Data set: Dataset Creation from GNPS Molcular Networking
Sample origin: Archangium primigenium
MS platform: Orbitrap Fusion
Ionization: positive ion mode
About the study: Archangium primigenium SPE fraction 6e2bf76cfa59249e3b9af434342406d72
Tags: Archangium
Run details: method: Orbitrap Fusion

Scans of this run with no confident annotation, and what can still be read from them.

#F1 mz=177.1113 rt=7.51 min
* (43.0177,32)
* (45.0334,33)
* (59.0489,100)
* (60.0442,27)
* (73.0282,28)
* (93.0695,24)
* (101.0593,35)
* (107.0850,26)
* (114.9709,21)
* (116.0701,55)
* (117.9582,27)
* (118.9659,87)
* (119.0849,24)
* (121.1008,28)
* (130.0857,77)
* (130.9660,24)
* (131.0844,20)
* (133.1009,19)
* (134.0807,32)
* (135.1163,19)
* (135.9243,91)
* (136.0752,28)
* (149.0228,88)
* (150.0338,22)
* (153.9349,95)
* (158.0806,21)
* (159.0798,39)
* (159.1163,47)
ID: C8H17O4+; most likely C8H16O4 as [M+H]+. No structure assigned. Some main peaks are unassigned, so the spectrum may be mixed.

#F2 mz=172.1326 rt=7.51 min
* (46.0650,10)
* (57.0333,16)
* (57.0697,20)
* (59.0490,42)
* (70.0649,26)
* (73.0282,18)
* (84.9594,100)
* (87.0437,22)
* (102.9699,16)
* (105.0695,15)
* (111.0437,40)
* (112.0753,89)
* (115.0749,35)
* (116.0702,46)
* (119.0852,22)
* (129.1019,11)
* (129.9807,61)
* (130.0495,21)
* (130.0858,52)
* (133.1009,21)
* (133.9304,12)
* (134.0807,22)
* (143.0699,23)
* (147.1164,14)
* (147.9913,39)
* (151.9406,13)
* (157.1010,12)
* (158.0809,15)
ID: Tentative composition C9H18NO2+. Some main peaks are unassigned, so the spectrum may be mixed.

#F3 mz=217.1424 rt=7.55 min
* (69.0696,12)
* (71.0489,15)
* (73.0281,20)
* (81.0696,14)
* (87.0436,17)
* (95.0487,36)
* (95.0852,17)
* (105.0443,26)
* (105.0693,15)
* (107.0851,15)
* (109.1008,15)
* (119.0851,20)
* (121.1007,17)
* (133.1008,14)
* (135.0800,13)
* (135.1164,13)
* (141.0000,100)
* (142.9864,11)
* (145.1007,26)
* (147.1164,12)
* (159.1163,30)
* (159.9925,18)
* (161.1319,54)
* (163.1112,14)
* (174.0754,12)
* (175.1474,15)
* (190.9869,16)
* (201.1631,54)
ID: Tentative composition C11H21O4+. Some main peaks are unassigned, so the spectrum may be mixed.

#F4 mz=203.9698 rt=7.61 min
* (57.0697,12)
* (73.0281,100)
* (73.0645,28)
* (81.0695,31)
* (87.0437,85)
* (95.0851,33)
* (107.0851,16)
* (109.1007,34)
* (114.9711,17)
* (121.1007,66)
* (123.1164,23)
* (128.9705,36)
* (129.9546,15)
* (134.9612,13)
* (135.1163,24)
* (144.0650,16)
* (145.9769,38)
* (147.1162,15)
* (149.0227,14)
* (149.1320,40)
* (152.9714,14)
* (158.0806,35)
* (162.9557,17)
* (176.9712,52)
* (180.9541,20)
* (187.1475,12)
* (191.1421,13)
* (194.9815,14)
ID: No formula scored well. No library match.

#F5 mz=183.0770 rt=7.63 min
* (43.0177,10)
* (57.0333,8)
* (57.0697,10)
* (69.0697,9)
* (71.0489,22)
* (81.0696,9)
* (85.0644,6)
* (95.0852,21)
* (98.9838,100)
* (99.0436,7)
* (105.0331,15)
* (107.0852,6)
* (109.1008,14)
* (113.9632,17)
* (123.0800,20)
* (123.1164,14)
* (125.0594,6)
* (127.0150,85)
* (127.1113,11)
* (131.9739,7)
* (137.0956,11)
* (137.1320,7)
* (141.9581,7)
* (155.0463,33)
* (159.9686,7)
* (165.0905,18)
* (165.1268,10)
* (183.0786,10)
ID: Tentatively Triethyl phosphate, CCOP(=O)(OCC)OCC or a related isomer (C6H15O4P, [M+H]+).
Possible structures for C6H15O4P [M+H]+ (probability): Triethyl phosphate, CCOP(=O)(OCC)OCC (0.18); not listed (0.82)
Peaks: 183.0786 = C6H16O4P+ (precursor); 155.0463 = C4H12O4P+; 127.0150 = C2H8O4P+; 98.9838 = H4O4P+; 85.0644 = C5H9O+; 81.0696 = C6H9+; 71.0489 = C4H7O+; 69.0697 = C5H9+; 57.0697 = C4H9+; 57.0333 = C3H5O+; 43.0177 = C2H3O+

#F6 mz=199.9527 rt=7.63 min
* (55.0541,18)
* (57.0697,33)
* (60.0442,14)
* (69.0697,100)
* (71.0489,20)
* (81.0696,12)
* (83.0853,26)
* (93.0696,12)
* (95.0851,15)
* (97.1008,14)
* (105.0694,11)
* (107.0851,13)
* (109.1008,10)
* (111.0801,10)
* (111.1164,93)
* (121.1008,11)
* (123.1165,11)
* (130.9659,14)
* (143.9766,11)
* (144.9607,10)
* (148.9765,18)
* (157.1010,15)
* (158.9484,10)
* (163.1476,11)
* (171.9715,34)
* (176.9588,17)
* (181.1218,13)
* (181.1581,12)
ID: No formula scored well. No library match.

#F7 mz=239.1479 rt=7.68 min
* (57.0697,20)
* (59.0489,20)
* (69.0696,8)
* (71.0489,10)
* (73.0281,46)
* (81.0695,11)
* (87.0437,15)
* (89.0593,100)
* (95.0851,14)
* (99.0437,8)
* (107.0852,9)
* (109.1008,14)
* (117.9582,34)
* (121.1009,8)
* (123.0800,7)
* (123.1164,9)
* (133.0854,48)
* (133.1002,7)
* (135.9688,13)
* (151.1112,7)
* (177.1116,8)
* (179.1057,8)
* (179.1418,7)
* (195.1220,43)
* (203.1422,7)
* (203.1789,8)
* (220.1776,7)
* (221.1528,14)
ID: Tentatively pentaethylene glycol, OCCOCCOCCOCCOCCO or a related isomer (C10H22O6, [M+H]+). Class: Organooxygen compounds.
Possible structures for C10H22O6 [M+H]+ (probability): pentaethylene glycol, OCCOCCOCCOCCOCCO (0.42); not listed (0.58)
Peaks: 195.1220 = C8H19O5+; 177.1116 = C8H17O4+; 133.0854 = C6H13O3+; 123.1164 = C9H15+; 123.0800 = C8H11O+; 121.1009 = C9H13+; 109.1008 = C8H13+; 107.0852 = C8H11+; 99.0437 = C5H7O2+; 95.0851 = C7H11+; 89.0593 = C4H9O2+; 87.0437 = C4H7O2+; 81.0695 = C6H9+; 73.0281 = C3H5O2+; 71.0489 = C4H7O+; 69.0696 = C5H9+; 59.0489 = C3H7O+; 57.0697 = C4H9+

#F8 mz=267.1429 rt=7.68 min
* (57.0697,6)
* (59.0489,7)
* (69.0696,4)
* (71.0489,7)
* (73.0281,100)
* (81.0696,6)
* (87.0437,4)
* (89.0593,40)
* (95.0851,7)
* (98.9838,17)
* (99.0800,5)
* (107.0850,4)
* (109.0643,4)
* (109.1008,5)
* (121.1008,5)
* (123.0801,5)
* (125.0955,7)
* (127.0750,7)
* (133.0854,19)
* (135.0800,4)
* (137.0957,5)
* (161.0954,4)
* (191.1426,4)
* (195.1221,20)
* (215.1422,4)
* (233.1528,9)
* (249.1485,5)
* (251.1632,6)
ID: C11H23O7+; most likely C11H22O7 as [M+H]+. No structure assigned.
Peaks: 195.1221 = C8H19O5+; 137.0957 = C9H13O+; 133.0854 = C6H13O3+; 127.0750 = C7H11O2+; 125.0955 = C8H13O+; 123.0801 = C8H11O+; 121.1008 = C9H13+; 109.1008 = C8H13+; 109.0643 = C7H9O+; 107.0850 = C8H11+; 99.0800 = C6H11O+; 95.0851 = C7H11+; 89.0593 = C4H9O2+; 81.0696 = C6H9+; 73.0281 = C3H5O2+; 71.0489 = C4H7O+; 69.0696 = C5H9+; 59.0489 = C3H7O+; 57.0697 = C4H9+

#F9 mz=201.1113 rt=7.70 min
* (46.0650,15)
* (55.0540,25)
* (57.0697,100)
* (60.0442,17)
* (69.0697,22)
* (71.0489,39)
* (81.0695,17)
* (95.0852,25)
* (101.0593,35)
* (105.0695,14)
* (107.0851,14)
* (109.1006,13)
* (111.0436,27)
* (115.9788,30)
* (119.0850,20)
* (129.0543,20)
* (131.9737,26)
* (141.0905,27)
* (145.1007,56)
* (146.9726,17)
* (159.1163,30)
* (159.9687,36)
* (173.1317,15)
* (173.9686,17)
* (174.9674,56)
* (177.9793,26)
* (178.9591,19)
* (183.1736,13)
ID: Ion formula C10H17O4+; adduct and structure open.

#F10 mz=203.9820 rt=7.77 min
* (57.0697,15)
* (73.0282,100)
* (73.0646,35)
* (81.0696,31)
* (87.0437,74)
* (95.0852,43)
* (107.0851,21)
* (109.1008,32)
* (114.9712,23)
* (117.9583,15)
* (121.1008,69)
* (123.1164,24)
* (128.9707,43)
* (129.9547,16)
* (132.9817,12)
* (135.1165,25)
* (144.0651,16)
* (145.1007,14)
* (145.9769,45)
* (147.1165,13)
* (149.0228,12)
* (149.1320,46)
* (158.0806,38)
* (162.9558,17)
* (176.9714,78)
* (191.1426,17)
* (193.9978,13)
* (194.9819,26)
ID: Losses from the precursor: HCN to 176.9714. No formula scored well. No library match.

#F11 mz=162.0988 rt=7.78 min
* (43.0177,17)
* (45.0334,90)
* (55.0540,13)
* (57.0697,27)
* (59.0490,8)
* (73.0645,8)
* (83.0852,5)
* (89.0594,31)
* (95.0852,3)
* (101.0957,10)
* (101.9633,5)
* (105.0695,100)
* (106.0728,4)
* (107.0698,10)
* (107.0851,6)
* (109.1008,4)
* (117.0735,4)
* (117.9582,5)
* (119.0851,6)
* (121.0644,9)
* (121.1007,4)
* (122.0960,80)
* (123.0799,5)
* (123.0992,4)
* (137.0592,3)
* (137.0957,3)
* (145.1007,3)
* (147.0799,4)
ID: By mass alone: 107.0698 C4H11O3+, 89.0594 C4H9O2+, 83.0852 C6H11+, 57.0697 C4H9+, 55.0540 C4H7+. No formula scored well. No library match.

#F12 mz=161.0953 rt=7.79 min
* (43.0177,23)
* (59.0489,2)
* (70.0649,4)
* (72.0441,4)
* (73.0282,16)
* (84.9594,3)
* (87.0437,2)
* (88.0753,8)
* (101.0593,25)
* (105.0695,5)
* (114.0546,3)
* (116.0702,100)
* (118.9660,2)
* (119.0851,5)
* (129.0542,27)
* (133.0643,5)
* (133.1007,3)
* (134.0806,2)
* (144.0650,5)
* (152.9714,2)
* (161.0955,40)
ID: Tentative composition C11H13O+. This spectrum alone may not be enough to confirm it. Some main peaks are unassigned, so the spectrum may be mixed.

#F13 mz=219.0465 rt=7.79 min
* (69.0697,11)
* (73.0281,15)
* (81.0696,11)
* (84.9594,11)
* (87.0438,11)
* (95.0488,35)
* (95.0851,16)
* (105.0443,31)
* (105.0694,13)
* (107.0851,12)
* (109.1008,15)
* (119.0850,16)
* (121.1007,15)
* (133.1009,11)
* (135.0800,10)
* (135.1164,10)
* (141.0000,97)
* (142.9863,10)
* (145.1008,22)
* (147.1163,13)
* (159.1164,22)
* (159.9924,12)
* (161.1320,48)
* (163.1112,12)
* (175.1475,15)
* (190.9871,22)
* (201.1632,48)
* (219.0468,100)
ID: Diphenylsulfone, O=S(=O)(c1ccccc1)c1ccccc1; C12H10O2S, [M+H]+. No standard was run.

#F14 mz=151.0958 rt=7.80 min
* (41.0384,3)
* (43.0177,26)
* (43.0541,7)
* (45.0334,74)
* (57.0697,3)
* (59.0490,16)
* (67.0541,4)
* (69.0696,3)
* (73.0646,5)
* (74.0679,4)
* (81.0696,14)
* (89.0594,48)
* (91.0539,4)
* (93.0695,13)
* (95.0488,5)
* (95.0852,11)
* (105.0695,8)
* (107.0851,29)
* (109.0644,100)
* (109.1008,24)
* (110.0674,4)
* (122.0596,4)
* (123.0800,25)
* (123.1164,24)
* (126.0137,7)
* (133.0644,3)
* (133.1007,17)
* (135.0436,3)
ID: C6H15O4+; most likely C6H14O4 as [M+H]+. No structure assigned.

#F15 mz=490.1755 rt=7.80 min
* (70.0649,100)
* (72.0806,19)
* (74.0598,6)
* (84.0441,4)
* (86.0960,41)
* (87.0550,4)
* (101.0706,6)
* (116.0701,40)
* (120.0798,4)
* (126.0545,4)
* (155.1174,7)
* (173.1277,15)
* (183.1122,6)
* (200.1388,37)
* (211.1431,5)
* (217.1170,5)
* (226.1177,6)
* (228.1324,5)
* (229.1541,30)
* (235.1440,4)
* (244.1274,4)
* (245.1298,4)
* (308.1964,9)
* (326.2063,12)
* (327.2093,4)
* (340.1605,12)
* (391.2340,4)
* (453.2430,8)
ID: By mass alone: 173.1277 C8H17N2O2+, 155.1174 C8H15N2O+, 116.0701 C5H10NO2+, 101.0706 C4H9N2O+, 86.0960 C5H12N+, 74.0598 C3H8NO+, 72.0806 C4H10N+, 70.0649 C4H8N+. No formula scored well. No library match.
